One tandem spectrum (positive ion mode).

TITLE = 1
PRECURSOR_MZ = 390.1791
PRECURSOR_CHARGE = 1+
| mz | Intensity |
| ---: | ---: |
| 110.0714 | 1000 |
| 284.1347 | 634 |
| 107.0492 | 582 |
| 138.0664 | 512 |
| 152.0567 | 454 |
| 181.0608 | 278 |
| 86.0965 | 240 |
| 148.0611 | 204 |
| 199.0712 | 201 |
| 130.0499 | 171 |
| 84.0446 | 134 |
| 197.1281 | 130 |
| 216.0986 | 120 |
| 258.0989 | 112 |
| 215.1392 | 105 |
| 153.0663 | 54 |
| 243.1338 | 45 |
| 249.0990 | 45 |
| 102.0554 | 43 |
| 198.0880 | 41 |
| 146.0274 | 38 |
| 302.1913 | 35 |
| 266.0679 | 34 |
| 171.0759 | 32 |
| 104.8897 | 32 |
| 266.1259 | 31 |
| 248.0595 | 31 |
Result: By mass alone: 153.0663 C7H9N2O2+, 138.0664 C6H8N3O+, 130.0499 C5H8NO3+, 110.0714 C5H8N3+, 107.0492 C7H7O+, 86.0965 C5H12N+, 84.0446 C4H6NO+. Retention time: 0.6 min.

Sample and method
Organism: Cucumis melo
Instrument: Q Exactive
Study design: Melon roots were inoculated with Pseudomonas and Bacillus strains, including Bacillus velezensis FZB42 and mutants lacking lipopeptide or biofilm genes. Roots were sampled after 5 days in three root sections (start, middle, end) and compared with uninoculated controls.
Material: root, middle section
Time: 5 days
Data set: bacterized roots
